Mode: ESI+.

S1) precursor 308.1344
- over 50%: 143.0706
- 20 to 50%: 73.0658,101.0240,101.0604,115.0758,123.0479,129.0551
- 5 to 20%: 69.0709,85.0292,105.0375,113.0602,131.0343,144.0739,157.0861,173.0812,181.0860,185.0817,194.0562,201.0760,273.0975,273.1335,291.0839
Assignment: Best ion formula, uncertain: C12H22NO8+. The call may need more than this one scan. Estimated probability 0.75. RT = 4.0 min.
Fragment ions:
- m/z 273.0975 C12H17O7+ (H2O + NH3 lost)
- m/z 201.0760 C9H13O5+
- m/z 185.0817 C9H13O4+
- m/z 181.0860 C10H13O3+
- m/z 173.0812 C8H13O4+
- m/z 157.0861 C8H13O3+
- m/z 131.0343 C5H7O4+
- m/z 129.0551 C6H9O3+
- m/z 115.0758 C6H11O2+
- m/z 113.0602 C6H9O2+
- m/z 101.0604 C5H9O2+
- m/z 101.0240 C4H5O3+
- m/z 85.0292 C4H5O2+
- m/z 73.0658 C4H9O+
- m/z 69.0709 C5H9+

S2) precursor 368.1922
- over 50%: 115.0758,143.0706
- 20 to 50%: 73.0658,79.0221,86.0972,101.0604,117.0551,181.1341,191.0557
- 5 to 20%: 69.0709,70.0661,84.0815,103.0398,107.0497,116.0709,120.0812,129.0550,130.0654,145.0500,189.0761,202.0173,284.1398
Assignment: By mass alone: 130.0654 C9H8N+, 129.0550 C6H9O3+, 120.0812 C8H10N+, 117.0551 C5H9O3+, 116.0709 C5H10NO2+, 115.0758 C6H11O2+, 107.0497 C7H7O+, 103.0398 C4H7O3+, 101.0604 C5H9O2+, 86.0972 C5H12N+, 84.0815 C5H10N+. Commonly read as 120.0812 (phenylalanine immonium), 86.0972 (leucine or isoleucine immonium), though other structures fit. Formula: undetermined. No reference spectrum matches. RT = 4.0 min

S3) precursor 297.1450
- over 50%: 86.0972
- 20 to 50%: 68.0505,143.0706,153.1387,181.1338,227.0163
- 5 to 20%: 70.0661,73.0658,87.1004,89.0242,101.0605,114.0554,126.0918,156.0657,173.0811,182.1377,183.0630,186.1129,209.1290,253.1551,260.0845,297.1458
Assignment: By mass alone: 153.1387 C9H17N2+, 126.0918 C7H12NO+, 114.0554 C5H8NO2+, 101.0605 C5H9O2+, 89.0242 C3H5O3+, 86.0972 C5H12N+. Commonly read as 86.0972 (leucine or isoleucine immonium), though other structures fit. Formula: undetermined. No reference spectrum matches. RT = 4.0 min

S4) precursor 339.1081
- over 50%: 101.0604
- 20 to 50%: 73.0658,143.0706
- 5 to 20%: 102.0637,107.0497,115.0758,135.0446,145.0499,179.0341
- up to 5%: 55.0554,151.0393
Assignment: By mass alone: 115.0758 C6H11O2+, 107.0497 C7H7O+, 101.0604 C5H9O2+. Formula: undetermined. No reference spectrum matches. RT = 4.0 min

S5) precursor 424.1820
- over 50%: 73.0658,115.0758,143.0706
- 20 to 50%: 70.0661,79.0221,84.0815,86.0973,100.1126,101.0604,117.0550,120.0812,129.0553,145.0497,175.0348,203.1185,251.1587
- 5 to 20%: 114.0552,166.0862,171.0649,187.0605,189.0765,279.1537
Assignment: By mass alone: 129.0553 C6H9O3+, 120.0812 C8H10N+, 117.0550 C5H9O3+, 115.0758 C6H11O2+, 114.0552 C5H8NO2+, 101.0604 C5H9O2+, 100.1126 C6H14N+, 86.0973 C5H12N+, 84.0815 C5H10N+. Commonly read as 120.0812 (phenylalanine immonium), 86.0973 (leucine or isoleucine immonium), 84.0815 (lysine or pipecolate immonium), though other structures fit. Formula: undetermined. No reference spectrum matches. RT = 4.1 min

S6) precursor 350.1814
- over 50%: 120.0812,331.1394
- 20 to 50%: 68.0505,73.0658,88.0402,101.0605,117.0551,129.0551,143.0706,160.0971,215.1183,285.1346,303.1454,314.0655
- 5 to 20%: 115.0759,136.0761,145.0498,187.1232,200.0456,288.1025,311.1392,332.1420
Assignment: Best ion formula, uncertain: C15H28NO8+. The call may need more than this one scan. Estimated probability 0.58. RT = 4.0 min.
Fragment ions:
- m/z 303.1454 C14H23O7+ (CH5NO lost)
- m/z 285.1346 C14H21O6+ (CH7NO2 lost)
- m/z 160.0971 C7H14NO3+
- m/z 145.0498 C6H9O4+
- m/z 129.0551 C6H9O3+
- m/z 117.0551 C5H9O3+
- m/z 115.0759 C6H11O2+
- m/z 101.0605 C5H9O2+
- m/z 73.0658 C4H9O+

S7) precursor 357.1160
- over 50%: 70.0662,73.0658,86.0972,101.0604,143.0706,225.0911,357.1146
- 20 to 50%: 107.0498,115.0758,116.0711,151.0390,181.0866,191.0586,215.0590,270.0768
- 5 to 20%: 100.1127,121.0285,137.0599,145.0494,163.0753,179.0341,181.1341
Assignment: By mass alone: 116.0711 C5H10NO2+, 115.0758 C6H11O2+, 107.0498 C7H7O+, 101.0604 C5H9O2+, 100.1127 C6H14N+, 86.0972 C5H12N+. Commonly read as 86.0972 (leucine or isoleucine immonium), though other structures fit. Formula: undetermined. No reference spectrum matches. RT = 4.0 min

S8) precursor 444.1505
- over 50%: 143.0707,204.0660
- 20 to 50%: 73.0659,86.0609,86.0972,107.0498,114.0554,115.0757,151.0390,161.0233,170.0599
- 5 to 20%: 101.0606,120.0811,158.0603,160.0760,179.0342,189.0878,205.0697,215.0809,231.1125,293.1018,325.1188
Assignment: By mass alone: 120.0811 C8H10N+, 115.0757 C6H11O2+, 114.0554 C5H8NO2+, 107.0498 C7H7O+, 101.0606 C5H9O2+, 86.0972 C5H12N+, 86.0609 C4H8NO+. Commonly read as 86.0972 (leucine or isoleucine immonium), though other structures fit. Ranked ion formulas (unconfirmed): C20H30NO6S2+, score 0.10. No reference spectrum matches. RT = 4.0 min

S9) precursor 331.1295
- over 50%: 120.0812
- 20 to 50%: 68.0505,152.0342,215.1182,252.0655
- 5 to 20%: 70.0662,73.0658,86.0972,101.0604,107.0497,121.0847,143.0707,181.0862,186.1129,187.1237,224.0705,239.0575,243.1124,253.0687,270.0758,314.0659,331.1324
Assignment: By mass alone: 120.0812 C8H10N+, 107.0497 C7H7O+, 101.0604 C5H9O2+, 86.0972 C5H12N+. Commonly read as 120.0812 (phenylalanine immonium), 86.0972 (leucine or isoleucine immonium), though other structures fit. Ranked ion formulas (unconfirmed): C17H19N2O5+, score 0.14. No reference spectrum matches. RT = 4.0 min

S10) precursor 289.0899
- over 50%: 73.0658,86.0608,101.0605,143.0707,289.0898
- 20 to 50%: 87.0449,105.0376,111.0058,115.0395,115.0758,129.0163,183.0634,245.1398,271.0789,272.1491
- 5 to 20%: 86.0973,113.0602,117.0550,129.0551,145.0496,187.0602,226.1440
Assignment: By mass alone: 129.0551 C6H9O3+, 117.0550 C5H9O3+, 115.0758 C6H11O2+, 115.0395 C5H7O3+, 113.0602 C6H9O2+, 101.0605 C5H9O2+, 87.0449 C4H7O2+, 86.0973 C5H12N+, 86.0608 C4H8NO+. Formula: undetermined. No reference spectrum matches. RT = 4.1 min

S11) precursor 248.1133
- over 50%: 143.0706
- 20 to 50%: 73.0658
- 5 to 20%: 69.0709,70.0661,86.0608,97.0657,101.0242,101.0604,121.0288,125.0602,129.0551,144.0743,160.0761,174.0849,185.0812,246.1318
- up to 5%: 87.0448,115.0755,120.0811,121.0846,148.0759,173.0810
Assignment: Best ion formula, uncertain: C10H18NO6+. Another ion of the same compound would help confirm this. Estimated probability 0.72. RT = 4.0 min.
Fragment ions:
- m/z 185.0812 C9H13O4+ (CH5NO2 lost)
- m/z 173.0810 C8H13O4+ (C2H5NO2 lost)
- m/z 148.0759 C9H10NO+
- m/z 129.0551 C6H9O3+
- m/z 125.0602 C7H9O2+
- m/z 121.0288 C7H5O2+
- m/z 120.0811 C8H10N+
- m/z 115.0755 C6H11O2+
- m/z 101.0604 C5H9O2+
- m/z 101.0242 C4H5O3+
- m/z 97.0657 C6H9O+
- m/z 87.0448 C4H7O2+
- m/z 86.0608 C4H8NO+
- m/z 73.0658 C4H9O+
- m/z 70.0661 C4H8N+
- m/z 69.0709 C5H9+

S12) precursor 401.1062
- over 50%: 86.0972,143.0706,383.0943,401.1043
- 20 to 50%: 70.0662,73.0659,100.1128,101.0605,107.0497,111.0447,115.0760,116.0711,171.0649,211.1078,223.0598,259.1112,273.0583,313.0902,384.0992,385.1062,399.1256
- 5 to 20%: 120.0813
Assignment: By mass alone: 120.0813 C8H10N+, 116.0711 C5H10NO2+, 115.0760 C6H11O2+, 111.0447 C6H7O2+, 107.0497 C7H7O+, 101.0605 C5H9O2+, 100.1128 C6H14N+, 86.0972 C5H12N+. Commonly read as 120.0813 (phenylalanine immonium), 86.0972 (leucine or isoleucine immonium), though other structures fit. Formula: undetermined. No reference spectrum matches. RT = 4.0 min

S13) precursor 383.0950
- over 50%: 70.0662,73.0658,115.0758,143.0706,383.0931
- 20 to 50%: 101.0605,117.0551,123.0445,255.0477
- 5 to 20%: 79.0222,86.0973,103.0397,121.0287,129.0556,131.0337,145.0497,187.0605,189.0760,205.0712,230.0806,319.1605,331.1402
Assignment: By mass alone: 129.0556 C6H9O3+, 123.0445 C7H7O2+, 117.0551 C5H9O3+, 115.0758 C6H11O2+, 103.0397 C4H7O3+, 101.0605 C5H9O2+, 86.0973 C5H12N+. Formula: undetermined. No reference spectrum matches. RT = 4.0 min

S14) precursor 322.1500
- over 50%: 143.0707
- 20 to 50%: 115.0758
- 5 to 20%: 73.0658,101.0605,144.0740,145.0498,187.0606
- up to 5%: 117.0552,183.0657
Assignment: Best ion formula, uncertain: C13H24NO8+. Estimated probability 0.55. RT = 4.1 min.
Fragment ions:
- m/z 187.0606 C8H11O5+
- m/z 145.0498 C6H9O4+
- m/z 117.0552 C5H9O3+
- m/z 115.0758 C6H11O2+
- m/z 101.0605 C5H9O2+
- m/z 73.0658 C4H9O+

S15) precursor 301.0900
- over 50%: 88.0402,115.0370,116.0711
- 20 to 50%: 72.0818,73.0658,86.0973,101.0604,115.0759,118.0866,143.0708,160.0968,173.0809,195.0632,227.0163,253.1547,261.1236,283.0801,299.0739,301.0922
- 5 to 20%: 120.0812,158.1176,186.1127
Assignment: Neutral losses: H2O to 283.0801. By mass alone: 120.0812 C8H10N+, 118.0866 C5H12NO2+, 116.0711 C5H10NO2+, 115.0759 C6H11O2+, 101.0604 C5H9O2+, 88.0402 C3H6NO2+, 86.0973 C5H12N+. Commonly read as 120.0812 (phenylalanine immonium), 86.0973 (leucine or isoleucine immonium), though other structures fit. Formula: undetermined. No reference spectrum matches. RT = 4.0 min

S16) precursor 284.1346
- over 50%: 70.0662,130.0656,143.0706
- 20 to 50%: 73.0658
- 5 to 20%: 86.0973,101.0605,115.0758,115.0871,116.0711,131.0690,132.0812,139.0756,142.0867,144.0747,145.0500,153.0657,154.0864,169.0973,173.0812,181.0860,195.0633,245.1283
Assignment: By mass alone: 116.0711 C5H10NO2+, 115.0871 C5H11N2O+, 115.0758 C6H11O2+, 101.0605 C5H9O2+, 86.0973 C5H12N+. Formula: undetermined. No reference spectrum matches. RT = 4.0 min

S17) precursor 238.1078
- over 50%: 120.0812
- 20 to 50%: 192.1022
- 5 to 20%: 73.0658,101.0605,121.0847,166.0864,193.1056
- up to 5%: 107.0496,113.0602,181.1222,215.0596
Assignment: Likely formula C12H15NO4 ([M+H]+, ion C12H16NO4+). Likely class: Carboxylic acids and derivatives. Estimated probability 0.97. RT = 4.0 min.
Candidates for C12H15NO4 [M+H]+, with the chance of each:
- N-lactoyl-phenylalanine, CC(O)C(=O)NC(Cc1ccccc1)C(=O)O: 0.30
- none of these: 0.70
Fragment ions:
- m/z 192.1022 C11H14NO2+ (CH2O2 lost)
- m/z 166.0864 C9H12NO2+ (C3H4O2 lost)
- m/z 120.0812 C8H10N+
- m/z 101.0605 C5H9O2+
- m/z 73.0658 C4H9O+

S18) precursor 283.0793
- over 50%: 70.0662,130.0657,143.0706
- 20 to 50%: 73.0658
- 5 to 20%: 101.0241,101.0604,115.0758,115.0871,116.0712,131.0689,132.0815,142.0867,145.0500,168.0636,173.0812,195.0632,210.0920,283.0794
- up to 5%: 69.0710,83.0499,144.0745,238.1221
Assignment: By mass alone: 132.0815 C9H10N+, 130.0657 C9H8N+, 116.0712 C5H10NO2+, 115.0871 C5H11N2O+, 115.0758 C6H11O2+, 101.0604 C5H9O2+, 101.0241 C4H5O3+. Commonly read as 130.0657 (indole methylene), though other structures fit. Formula: undetermined. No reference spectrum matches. RT = 4.1 min

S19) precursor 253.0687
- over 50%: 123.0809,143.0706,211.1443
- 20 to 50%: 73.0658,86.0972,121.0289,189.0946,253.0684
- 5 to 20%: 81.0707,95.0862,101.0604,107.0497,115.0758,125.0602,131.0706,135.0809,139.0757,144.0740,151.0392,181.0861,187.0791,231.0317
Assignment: By mass alone: 131.0706 C6H11O3+, 125.0602 C7H9O2+, 123.0809 C8H11O+, 115.0758 C6H11O2+, 107.0497 C7H7O+, 101.0604 C5H9O2+, 95.0862 C7H11+, 81.0707 C6H9+. Formula: undetermined. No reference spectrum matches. RT = 4.0 min

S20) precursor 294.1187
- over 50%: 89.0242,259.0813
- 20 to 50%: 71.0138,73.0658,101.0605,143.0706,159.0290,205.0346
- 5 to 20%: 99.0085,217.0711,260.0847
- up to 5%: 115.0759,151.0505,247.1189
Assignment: By mass alone: 101.0605 C5H9O2+, 99.0085 C4H3O3+, 89.0242 C3H5O3+. Formula: undetermined. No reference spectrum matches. RT = 4.1 min

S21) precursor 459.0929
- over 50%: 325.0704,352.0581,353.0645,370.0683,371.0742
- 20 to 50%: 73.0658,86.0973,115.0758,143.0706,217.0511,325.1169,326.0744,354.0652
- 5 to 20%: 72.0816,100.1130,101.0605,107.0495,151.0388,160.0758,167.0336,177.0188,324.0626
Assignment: By mass alone: 115.0758 C6H11O2+, 107.0495 C7H7O+, 101.0605 C5H9O2+, 100.1130 C6H14N+, 86.0973 C5H12N+, 72.0816 C4H10N+. Commonly read as 86.0973 (leucine or isoleucine immonium), though other structures fit. Formula: undetermined. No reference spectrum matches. RT = 4.0 min

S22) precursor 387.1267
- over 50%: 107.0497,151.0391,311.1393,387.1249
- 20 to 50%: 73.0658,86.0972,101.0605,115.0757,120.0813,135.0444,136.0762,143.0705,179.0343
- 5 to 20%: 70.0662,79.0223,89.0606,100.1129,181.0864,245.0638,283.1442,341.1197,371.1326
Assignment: By mass alone: 136.0762 C8H10NO+, 120.0813 C8H10N+, 115.0757 C6H11O2+, 107.0497 C7H7O+, 101.0605 C5H9O2+, 100.1129 C6H14N+, 89.0606 C4H9O2+, 86.0972 C5H12N+. Commonly read as 136.0762 (tyrosine immonium), 120.0813 (phenylalanine immonium), 86.0972 (leucine or isoleucine immonium), though other structures fit. Formula: undetermined. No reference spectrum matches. RT = 4.0 min

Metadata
Sample origin: Fusarium fujikuroi
Instrument: Q Exactive
Study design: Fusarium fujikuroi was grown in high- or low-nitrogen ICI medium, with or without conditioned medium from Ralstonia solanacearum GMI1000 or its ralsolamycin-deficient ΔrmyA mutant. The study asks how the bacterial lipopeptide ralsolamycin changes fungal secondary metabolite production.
Medium: high-nitrogen ICI medium (60 mM NH4NO3)
Material: culture extract
Treatment: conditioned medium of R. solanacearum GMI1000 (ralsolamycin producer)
Dataset: Fusarium
